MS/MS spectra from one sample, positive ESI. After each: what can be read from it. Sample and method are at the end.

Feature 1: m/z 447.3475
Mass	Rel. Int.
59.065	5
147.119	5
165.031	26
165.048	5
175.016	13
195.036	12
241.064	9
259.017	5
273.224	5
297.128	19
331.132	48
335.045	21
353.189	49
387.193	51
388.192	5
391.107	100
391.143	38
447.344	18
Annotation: Tentative composition C28H47O4+. This scan alone may not settle the call. Retention time: 49 s.

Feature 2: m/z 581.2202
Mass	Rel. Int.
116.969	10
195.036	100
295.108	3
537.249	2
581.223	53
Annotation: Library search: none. Formula candidates: C31H32F3N4O2S+ 0.13. Retention time: 52 s.

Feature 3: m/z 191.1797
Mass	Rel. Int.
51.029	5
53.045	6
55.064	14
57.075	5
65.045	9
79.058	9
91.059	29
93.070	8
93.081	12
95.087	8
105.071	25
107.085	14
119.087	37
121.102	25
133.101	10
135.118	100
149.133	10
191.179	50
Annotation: Ion formula C14H23+; adduct and structure open. This scan alone may not settle the call. Retention time: 56 s.

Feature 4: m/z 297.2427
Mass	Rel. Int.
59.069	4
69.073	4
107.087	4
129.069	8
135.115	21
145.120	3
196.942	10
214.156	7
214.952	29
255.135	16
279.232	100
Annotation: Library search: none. Formula candidates: C18H33O3+ 0.88. Top candidate: [M+H]+ of C18H32O3. If C18H33O3+: peaks explained: 279.232 C18H31O2+, 129.069 C10H9+. Losses from the precursor: H2O to 279.232. Retention time: 56 s.

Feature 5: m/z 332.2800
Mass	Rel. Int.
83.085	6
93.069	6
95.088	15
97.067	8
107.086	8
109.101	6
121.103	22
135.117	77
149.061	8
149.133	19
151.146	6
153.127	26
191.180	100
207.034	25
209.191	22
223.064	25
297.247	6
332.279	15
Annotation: Ion formula C18H38NO4+; adduct and structure open. This scan alone may not settle the call. Much of the strong signal is not assigned to this ion. Retention time: 56 s.

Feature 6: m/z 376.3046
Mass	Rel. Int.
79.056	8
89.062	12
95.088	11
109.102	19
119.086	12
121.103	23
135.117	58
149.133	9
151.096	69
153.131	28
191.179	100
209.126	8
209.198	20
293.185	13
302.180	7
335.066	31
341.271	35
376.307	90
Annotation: C20H42NO5+; most likely C20H38O5 as [M+NH4]+. No structure assigned. This scan alone may not settle the call. Retention time: 57 s.
Peaks: 376.307 = precursor; 191.179 = C14H23+; 151.096 = C6H15O4+; 149.133 = C11H17+; 135.117 = C10H15+; 119.086 = C9H11+; 109.102 = C8H13+

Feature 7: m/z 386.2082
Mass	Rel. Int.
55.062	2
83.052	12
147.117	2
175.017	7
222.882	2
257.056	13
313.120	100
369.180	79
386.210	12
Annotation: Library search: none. Formula candidates: C21H28N3O4+ 0.45. Retention time: 57 s.

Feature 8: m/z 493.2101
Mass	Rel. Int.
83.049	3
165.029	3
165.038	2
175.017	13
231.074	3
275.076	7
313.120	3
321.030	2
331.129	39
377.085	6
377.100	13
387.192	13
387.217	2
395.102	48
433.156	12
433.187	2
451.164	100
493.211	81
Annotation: Tentative composition C22H39O8P2+. This ion alone may not settle the call. Retention time: 58 s.
Peaks: 493.211 = precursor; 451.164 = C19H33O8P2+ (C3H6 lost); 433.156 = C19H31O7P2+ (C3H8O lost); 395.102 = C15H25O8P2+ (C7H14 lost)

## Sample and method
Source: Homo sapiens
Method: QTOF positive mode
Material: plasma
Data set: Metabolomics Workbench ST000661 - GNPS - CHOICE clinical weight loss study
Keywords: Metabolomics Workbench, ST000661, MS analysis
